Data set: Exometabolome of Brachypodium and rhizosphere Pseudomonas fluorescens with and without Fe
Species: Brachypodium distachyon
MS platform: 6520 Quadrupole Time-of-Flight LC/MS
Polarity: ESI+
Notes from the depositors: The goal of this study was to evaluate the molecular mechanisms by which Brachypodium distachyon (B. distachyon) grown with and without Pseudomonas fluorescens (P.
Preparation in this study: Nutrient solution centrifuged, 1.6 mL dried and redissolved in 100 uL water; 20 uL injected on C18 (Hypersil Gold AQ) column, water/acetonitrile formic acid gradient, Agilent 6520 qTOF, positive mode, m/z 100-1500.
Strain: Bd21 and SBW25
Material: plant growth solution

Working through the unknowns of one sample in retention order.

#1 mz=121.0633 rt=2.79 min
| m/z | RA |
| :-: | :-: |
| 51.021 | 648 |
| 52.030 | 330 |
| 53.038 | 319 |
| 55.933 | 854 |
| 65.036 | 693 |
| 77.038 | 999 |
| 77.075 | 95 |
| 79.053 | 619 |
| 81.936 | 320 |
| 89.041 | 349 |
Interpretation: Ion formula probably C8H9O+. Some main peaks are unassigned, so the spectrum may be mixed.

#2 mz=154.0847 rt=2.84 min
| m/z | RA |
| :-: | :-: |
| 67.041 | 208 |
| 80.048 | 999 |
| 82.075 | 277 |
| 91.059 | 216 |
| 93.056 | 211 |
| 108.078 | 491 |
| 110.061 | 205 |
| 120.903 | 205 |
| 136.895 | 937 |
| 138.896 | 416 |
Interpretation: Ion formula C8H12NO2+; adduct and structure open. This scan alone may not settle the call. Some main peaks are unassigned, so the spectrum may be mixed.

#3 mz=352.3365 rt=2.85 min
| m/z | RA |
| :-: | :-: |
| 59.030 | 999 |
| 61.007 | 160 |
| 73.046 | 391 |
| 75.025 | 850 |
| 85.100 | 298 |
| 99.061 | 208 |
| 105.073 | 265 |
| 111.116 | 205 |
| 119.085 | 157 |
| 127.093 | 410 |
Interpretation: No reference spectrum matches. No confident formula. Low-mass fragments fit 119.085 C9H11+, 111.116 C8H15+, 85.100 C6H13+.

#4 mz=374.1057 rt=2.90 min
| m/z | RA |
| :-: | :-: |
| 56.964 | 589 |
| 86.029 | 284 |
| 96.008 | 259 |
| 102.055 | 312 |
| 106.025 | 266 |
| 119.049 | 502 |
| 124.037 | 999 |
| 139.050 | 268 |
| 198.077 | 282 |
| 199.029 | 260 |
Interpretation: Ion formula probably C15H20NO10+. This scan alone may not settle the call.

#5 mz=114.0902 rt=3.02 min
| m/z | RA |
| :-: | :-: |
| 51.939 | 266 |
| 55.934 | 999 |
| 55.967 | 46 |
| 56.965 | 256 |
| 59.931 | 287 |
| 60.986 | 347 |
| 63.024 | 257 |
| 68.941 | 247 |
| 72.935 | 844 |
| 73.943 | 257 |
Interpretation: Likely inorganic or metal-containing ion. (p = 0.80)

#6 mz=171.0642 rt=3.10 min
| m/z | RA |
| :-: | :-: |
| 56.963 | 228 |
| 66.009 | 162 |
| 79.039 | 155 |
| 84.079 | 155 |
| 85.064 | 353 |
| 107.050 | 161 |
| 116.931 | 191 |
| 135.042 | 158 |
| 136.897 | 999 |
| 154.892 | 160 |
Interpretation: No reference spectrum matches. No confident formula. Neutral losses: C3H2O3 to 85.064. Low-mass fragments fit 79.039 C2H7O3+.

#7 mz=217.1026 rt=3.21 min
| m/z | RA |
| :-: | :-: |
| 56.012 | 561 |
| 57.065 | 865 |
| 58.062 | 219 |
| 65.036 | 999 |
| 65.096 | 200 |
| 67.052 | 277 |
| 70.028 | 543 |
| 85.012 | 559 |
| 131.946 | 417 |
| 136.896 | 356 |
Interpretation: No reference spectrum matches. No confident formula.

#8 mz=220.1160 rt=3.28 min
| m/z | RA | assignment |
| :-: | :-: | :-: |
| 57.070 | 510 | C4H9+ loss of C5H9NO5 |
| 59.048 | 519 | C3H7O+ loss of C6H11NO4 |
| 68.055 | 561 |  |
| 72.045 | 549 | C3H6NO+ loss of C6H12O4 |
| 73.027 | 551 | C3H5O2+ loss of C6H13NO3 |
| 90.056 | 693 |  |
| 91.053 | 552 | C7H7+ loss of C2H11NO5 |
| 103.076 | 999 | C5H11O2+ loss of C4H7NO3 |
| 105.069 | 552 | C8H9+ loss of CH9NO5 |
| 151.006 | 558 |  |
Interpretation: [M+H]+ of C9H17NO5; best candidate, uncertain: pantothenic acid, CC(C)(CO)C(O)C(=O)NCCC(=O)O. (p = 0.62).
Candidates for C9H17NO5 [M+H]+, with the chance of each: pantothenic acid, CC(C)(CO)C(O)C(=O)NCCC(=O)O (62%); not listed (38%)

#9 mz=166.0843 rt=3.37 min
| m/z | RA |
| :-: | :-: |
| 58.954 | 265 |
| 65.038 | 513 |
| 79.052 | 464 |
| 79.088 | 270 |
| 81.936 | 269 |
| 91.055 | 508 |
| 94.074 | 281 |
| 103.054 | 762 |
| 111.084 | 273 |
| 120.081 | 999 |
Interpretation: Likely formula C9H11NO2 ([M+H]+, ion C9H12NO2+). Some main peaks are unassigned, so the spectrum may be mixed.

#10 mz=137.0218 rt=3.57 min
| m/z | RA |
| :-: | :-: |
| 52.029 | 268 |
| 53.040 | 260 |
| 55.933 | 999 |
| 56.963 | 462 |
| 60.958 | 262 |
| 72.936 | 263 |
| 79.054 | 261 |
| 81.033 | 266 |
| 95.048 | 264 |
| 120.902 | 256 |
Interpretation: Ion formula C7H5O3+; adduct and structure open. This scan alone may not settle the call. Some main peaks are unassigned, so the spectrum may be mixed.

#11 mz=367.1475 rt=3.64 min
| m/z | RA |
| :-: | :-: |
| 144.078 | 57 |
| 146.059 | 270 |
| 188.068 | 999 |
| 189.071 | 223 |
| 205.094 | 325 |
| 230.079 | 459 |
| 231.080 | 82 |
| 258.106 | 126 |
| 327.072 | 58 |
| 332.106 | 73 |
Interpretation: Ion formula C17H23N2O7+; adduct and structure open. This scan alone may not settle the call.

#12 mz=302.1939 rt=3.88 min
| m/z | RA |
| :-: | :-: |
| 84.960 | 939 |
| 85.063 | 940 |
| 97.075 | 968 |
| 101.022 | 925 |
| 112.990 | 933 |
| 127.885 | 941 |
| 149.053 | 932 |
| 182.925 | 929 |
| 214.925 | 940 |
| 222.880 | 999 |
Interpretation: Ion formula probably C15H28NO5+. Some main peaks are unassigned, so the spectrum may be mixed.

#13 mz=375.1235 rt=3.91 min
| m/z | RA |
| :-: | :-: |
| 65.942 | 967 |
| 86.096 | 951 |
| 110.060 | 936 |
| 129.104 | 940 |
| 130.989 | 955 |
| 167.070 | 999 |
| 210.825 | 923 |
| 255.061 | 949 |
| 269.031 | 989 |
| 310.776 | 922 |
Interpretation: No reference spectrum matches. No confident formula. Low-mass fragments fit 110.060 C6H8NO+, 86.096 C5H12N+. Possible markers: 86.096 (leucine or isoleucine immonium).

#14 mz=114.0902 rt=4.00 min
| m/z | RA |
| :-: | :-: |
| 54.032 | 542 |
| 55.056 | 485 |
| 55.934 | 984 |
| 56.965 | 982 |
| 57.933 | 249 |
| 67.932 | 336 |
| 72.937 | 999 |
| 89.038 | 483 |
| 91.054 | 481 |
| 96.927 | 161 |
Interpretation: Ion formula probably C6H12NO+. This scan alone may not settle the call. Some main peaks are unassigned, so the spectrum may be mixed.

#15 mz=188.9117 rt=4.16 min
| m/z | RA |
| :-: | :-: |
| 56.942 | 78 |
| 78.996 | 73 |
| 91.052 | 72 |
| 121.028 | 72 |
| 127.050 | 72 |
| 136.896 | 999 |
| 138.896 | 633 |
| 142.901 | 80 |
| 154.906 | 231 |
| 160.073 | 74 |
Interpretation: Likely inorganic or metal-containing ion. (p = 0.80)

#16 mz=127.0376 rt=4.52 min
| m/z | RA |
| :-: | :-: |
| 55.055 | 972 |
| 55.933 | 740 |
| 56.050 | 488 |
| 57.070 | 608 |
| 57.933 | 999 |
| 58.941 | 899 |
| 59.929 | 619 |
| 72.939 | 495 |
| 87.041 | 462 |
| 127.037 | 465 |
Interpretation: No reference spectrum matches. No confident formula. Low-mass fragments fit 55.055 C4H7+.

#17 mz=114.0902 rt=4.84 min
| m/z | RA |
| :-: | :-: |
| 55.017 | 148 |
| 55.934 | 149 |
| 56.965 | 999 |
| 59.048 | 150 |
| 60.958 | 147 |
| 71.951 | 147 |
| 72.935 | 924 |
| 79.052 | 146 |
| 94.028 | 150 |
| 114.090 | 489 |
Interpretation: Ion formula probably C6H12NO+. Some main peaks are unassigned, so the spectrum may be mixed.

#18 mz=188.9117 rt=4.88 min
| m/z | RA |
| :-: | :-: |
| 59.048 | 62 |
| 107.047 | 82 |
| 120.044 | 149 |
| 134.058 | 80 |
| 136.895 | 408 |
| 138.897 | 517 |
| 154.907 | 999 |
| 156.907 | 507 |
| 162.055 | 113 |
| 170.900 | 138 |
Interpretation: Likely inorganic or metal-containing ion. (p = 0.80)

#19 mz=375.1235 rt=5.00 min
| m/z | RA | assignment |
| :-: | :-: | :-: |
| 149.019 | 27 | C6H6NaO3+ |
| 185.039 | 38 | C6H10NaO5+ loss of C8H14O5 |
| 187.050 | 60 |  |
| 231.083 | 209 |  |
| 261.280 | 25 |  |
| 313.123 | 520 | C13H22NaO7+ loss of CH2O3 |
| 315.103 | 99 | C12H20NaO8+ loss of C2H4O2 |
| 316.105 | 30 |  |
| 329.079 | 118 | C12H18NaO9+ loss of C2H6O |
| 375.123 | 999 | C14H24NaO10+ (precursor) |
Interpretation: Likely formula C14H24O10 ([M+Na]+, ion C14H24NaO10+). (p = 0.80).
Candidates for C14H24O10 [M+Na]+, with the chance of each: CCOC1OC(COC(=O)CC(C)(O)CC(=O)O)C(O)C(O)C1O (46%); CCOC1OC(CO)C(OC(=O)CC(C)(O)CC(=O)O)C(O)C1O (11%); not listed (43%)

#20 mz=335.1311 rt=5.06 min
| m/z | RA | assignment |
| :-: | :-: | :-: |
| 53.039 | 238 | C4H5+ |
| 69.033 | 999 | C4H5O+ |
| 71.047 | 250 |  |
| 81.031 | 242 |  |
| 85.025 | 247 |  |
| 86.031 | 246 |  |
| 99.043 | 246 | C5H7O2+ |
| 109.029 | 238 |  |
| 119.085 | 245 | C9H11+ |
| 127.036 | 250 |  |
Interpretation: Ion formula probably C14H23O9+. (p = 0.87).
Candidates for C14H22O9 [M+H]+, with the chance of each: COC1OC(COC(C)=O)C(OC(C)=O)C(OC(C)=O)C1OC (8%); COC1C(COC(C)=O)OC(OC(C)=O)C(OC)C1OC(C)=O (6%); COCC1OC(OC(C)=O)C(OC)C(OC(C)=O)C1OC(C)=O (4%); COCC1OC(OC)C(OC(C)=O)C(OC(C)=O)C1OC(C)=O (4%); not listed (78%)

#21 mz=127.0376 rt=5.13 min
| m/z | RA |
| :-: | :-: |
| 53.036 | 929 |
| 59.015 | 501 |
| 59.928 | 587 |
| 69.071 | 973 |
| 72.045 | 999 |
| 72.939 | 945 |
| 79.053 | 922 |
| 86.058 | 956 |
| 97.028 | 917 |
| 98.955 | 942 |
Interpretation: Ion formula C6H7O3+; adduct and structure open. This scan alone may not settle the call. Some main peaks are unassigned, so the spectrum may be mixed.

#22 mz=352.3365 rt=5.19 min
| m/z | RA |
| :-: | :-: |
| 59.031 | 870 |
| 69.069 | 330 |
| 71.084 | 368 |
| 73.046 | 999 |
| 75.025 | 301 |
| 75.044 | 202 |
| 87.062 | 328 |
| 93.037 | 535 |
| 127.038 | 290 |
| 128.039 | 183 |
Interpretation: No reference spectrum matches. No confident formula. Low-mass fragments fit 127.038 C6H7O3+, 75.044 C3H7O2+, 71.084 C5H11+, 69.069 C5H9+.

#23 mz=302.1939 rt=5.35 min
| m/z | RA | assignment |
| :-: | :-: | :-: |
| 57.069 | 85 | C4H9+ |
| 62.060 | 87 | C2H8NO+ |
| 81.070 | 167 | C6H9+ |
| 97.088 | 88 |  |
| 102.090 | 999 | C5H12NO+ |
| 105.070 | 84 |  |
| 123.117 | 397 | C9H15+ loss of C6H13NO5 |
| 170.101 | 86 |  |
| 184.170 | 93 |  |
| 302.195 | 84 | C15H28NO5+ (precursor) |
Interpretation: Likely formula C15H27NO5 ([M+H]+, ion C15H28NO5+). (p = 0.77)

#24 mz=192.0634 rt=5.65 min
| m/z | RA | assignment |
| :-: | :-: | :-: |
| 53.038 | 122 | C4H5+ loss of C6H5NO3 |
| 56.963 | 196 |  |
| 65.039 | 999 | C5H5+ loss of C5H5NO3 |
| 69.934 | 121 |  |
| 72.937 | 125 |  |
| 77.038 | 128 | C6H5+ loss of C4H5NO3 |
| 95.050 | 131 |  |
| 107.049 | 129 | C7H7O+ loss of C3H3NO2 |
| 120.041 | 126 |  |
| 121.027 | 568 | C7H5O2+ loss of C3H5NO |
Interpretation: Likely formula C10H9NO3 ([M+H]+, ion C10H10NO3+). (p = 0.79)

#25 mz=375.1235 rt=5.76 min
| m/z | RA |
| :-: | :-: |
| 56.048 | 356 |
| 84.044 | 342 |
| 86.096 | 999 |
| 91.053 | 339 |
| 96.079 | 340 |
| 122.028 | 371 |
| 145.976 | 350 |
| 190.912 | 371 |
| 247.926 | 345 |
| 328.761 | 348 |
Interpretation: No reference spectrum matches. No confident formula. Low-mass fragments fit 91.053 C7H7+, 86.096 C5H12N+, 84.044 C4H6NO+, 56.048 C3H6N+. Possible markers: 91.053 (benzyl or tropylium), 86.096 (leucine or isoleucine immonium), 84.044 (glutamate or glutamine fragment).

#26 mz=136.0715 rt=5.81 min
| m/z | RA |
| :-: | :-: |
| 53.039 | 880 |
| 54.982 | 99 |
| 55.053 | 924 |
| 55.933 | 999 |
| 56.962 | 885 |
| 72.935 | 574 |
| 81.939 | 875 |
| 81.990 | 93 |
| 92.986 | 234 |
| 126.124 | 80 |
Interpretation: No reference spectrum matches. No confident formula. Low-mass fragments fit 55.053 C4H7+, 53.039 C4H5+.

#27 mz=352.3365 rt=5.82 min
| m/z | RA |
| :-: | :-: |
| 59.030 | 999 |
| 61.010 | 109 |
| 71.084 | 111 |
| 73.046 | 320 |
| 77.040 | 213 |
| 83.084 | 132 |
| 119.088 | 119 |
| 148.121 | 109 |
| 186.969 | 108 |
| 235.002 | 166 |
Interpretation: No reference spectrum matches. No confident formula. Low-mass fragments fit 71.084 C5H11+.

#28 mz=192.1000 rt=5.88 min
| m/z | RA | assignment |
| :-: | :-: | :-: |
| 67.934 | 102 |  |
| 84.959 | 106 |  |
| 91.052 | 74 |  |
| 137.077 | 69 |  |
| 148.075 | 126 | C9H10NO+ loss of C2H4O |
| 149.083 | 262 | C9H11NO+• |
| 177.077 | 999 | C10H11NO2+• |
| 177.122 | 89 |  |
| 178.079 | 85 |  |
| 192.100 | 452 | C11H14NO2+ (precursor) |
Interpretation: Ion formula C11H14NO2+; adduct and structure open. This scan alone may not settle the call. (p = 0.98)

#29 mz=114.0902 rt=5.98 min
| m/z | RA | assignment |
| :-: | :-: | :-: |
| 54.031 | 128 |  |
| 55.017 | 342 | C3H3O+ loss of C3H9N |
| 55.053 | 527 | C4H7+ loss of C2H5NO |
| 56.059 | 129 |  |
| 69.069 | 506 | C5H9+ loss of CH3NO |
| 70.071 | 164 |  |
| 77.038 | 130 |  |
| 79.054 | 999 | C6H7+ loss of H2O + NH3 |
| 97.073 | 240 |  |
| 114.091 | 887 | C6H12NO+ (precursor) |
Interpretation: Ion formula C6H12NO+; adduct and structure open. This scan alone may not settle the call. (p = 0.97)

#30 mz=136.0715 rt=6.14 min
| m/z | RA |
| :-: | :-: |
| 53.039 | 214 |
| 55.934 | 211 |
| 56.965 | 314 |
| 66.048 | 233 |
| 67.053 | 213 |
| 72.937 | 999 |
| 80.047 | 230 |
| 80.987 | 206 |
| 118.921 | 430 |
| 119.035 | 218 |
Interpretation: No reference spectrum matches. No confident formula. Low-mass fragments fit 67.053 C5H7+.

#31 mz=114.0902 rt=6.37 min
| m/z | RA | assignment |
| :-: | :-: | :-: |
| 53.039 | 368 |  |
| 55.054 | 999 | C4H7+ loss of C2H5NO |
| 68.048 | 381 | C4H6N+ loss of C2H6O |
| 69.069 | 743 | C5H9+ loss of CH3NO |
| 72.043 | 335 |  |
| 72.935 | 393 |  |
| 79.052 | 919 |  |
| 79.949 | 375 |  |
| 96.080 | 763 | C6H10N+ loss of H2O |
| 114.090 | 773 | C6H12NO+ (precursor) |
Interpretation: Likely formula C6H11NO ([M+H]+, ion C6H12NO+). This scan alone may not settle the call. (p = 0.72).
Candidates for C6H11NO [M+H]+, with the chance of each: Caprolactam, OC1=NCCCCC1 (36%); not listed (64%)

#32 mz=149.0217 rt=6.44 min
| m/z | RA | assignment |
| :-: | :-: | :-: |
| 51.023 | 705 | C4H3+ loss of C4H2O3 |
| 52.031 | 326 |  |
| 55.053 | 315 |  |
| 60.987 | 369 |  |
| 62.014 | 343 |  |
| 64.952 | 343 |  |
| 65.038 | 999 | C5H5+ loss of C3O3 |
| 77.038 | 778 | C6H5+ loss of C2O3 |
| 78.041 | 324 |  |
| 107.072 | 338 |  |
Interpretation: Ion formula probably C8H5O3+. (p = 0.76)

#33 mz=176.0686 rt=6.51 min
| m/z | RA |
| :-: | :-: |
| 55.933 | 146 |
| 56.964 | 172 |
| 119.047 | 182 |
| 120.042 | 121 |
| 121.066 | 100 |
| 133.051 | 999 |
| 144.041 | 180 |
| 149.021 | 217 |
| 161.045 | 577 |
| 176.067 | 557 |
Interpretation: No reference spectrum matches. No confident formula. Neutral losses: CH4O to 144.041.

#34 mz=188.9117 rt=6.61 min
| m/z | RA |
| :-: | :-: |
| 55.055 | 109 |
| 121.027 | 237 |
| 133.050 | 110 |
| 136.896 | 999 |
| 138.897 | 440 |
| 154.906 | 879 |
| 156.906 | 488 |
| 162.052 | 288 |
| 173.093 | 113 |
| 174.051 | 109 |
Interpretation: Likely inorganic or metal-containing ion. (p = 0.80)
